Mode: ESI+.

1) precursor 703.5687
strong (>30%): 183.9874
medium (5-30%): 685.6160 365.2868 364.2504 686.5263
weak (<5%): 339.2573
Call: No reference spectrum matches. Tentative formulas, best first: C39H80N2O6P+, score 0.43. RT 4580 s.

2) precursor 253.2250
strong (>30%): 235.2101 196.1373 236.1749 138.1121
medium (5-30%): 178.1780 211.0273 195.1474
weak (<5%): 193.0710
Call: Composition C15H29N2O+; not identified further. This scan alone may not settle the call. Much of the strong signal is not assigned to this ion. RT 4583 s.

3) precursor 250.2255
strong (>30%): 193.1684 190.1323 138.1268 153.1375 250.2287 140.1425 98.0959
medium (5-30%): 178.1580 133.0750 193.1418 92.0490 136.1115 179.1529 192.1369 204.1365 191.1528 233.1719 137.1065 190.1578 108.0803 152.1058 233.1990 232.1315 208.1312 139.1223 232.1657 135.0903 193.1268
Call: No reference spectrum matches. No confident formula. Precursor loses C3H9N to 191.1528. Fragments with one fitting formula: 153.1375 C9H17N2+, 140.1425 C9H18N+, 139.1223 C8H15N2+, 138.1268 C9H16N+, 137.1065 C8H13N2+, 136.1115 C9H14N+, 135.0903 C8H11N2+, 108.0803 C7H10N+, 98.0959 C6H12N+, 92.0490 C6H6N+. RT 4595 s.

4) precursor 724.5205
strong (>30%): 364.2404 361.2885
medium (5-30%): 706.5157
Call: Ion formula probably C41H75NO7P+. This scan alone may not settle the call. RT 4597 s.

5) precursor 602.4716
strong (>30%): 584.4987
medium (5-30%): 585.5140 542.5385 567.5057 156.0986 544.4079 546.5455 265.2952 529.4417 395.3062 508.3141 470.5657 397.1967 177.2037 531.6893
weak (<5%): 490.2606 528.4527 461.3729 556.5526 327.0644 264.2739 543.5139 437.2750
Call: Ion formula probably C37H64NO5+. This scan alone may not settle the call. Much of the strong signal is not assigned to this ion. RT 4608 s.

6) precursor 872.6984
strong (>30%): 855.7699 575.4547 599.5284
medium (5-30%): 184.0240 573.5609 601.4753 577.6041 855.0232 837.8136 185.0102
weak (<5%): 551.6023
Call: Ion formula probably C50H99NO8P+. This scan alone may not settle the call. RT 4624 s.

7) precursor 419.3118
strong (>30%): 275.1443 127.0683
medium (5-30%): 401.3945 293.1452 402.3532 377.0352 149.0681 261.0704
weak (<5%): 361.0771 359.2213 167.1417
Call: Ion formula probably C26H43O4+. Much of the strong signal is not assigned to this ion. RT 4625 s.

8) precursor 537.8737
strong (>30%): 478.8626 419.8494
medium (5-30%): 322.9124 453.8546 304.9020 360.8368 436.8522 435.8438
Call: Reads as inorganic or metal-containing ion. (p = 0.80). RT 4632 s.

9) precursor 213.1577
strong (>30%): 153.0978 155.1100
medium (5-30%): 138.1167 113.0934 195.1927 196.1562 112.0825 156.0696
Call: Ion formula probably C11H21N2O2+. Much of the strong signal is not assigned to this ion. RT 4638 s.

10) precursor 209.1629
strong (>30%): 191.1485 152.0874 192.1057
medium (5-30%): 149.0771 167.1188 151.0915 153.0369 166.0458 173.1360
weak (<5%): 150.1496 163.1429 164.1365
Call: Composition C12H21N2O+; not identified further. This scan alone may not settle the call. Much of the strong signal is not assigned to this ion. RT 4654 s.

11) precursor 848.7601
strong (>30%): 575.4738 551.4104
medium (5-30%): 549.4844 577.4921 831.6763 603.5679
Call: Composition C53H102NO6+; not identified further. This scan alone may not settle the call. Much of the strong signal is not assigned to this ion. RT 4655 s.

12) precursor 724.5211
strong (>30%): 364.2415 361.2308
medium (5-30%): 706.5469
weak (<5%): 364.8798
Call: Composition C41H75NO7P+; not identified further. This scan alone may not settle the call. RT 4668 s.

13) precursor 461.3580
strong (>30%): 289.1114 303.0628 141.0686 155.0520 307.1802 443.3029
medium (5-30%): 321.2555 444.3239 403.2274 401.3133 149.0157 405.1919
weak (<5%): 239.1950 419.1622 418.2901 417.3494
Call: Composition C29H49O4+; not identified further. This scan alone may not settle the call. Much of the strong signal is not assigned to this ion. RT 4684 s.

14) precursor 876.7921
strong (>30%): 577.5514 [C38H73O3+] 603.5665 [C40H75O3+]
medium (5-30%): 859.7833 575.5098 579.5726 602.5914 578.5486 [C37H72NO3+] 576.5726
weak (<5%): 605.5446 [C39H73O4+]
Call: Ion formula probably C55H106NO6+. RT 4685 s.

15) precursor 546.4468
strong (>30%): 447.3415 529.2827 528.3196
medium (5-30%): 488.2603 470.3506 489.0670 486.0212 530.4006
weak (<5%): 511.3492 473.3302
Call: Ion formula probably C34H60NO4+. Much of the strong signal is not assigned to this ion. RT 4689 s.

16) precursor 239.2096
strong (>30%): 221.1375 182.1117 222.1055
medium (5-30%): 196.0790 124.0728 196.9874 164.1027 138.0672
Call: Composition C14H27N2O+; not identified further. This scan alone may not settle the call. Much of the strong signal is not assigned to this ion. RT 4695 s.

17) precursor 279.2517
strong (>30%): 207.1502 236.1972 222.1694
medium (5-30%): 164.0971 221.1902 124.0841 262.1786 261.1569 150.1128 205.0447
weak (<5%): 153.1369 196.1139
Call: Ion formula probably C16H31N4+. This scan alone may not settle the call. Much of the strong signal is not assigned to this ion. RT 4698 s.

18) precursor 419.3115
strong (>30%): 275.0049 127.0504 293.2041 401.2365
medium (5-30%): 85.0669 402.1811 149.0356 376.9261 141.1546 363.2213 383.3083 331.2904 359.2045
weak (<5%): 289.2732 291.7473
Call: Composition C26H43O4+; not identified further. This scan alone may not settle the call. Much of the strong signal is not assigned to this ion. RT 4704 s.

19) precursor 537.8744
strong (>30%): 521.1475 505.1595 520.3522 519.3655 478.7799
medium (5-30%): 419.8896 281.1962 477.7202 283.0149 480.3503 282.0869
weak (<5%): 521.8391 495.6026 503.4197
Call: Reads as inorganic or metal-containing ion. This scan alone may not settle the call. (p = 0.78). RT 4719 s.

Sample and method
Species: Mus musculus
Strain: C57BL/6J
Method: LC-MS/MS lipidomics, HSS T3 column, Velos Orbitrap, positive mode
Material: lung
Title: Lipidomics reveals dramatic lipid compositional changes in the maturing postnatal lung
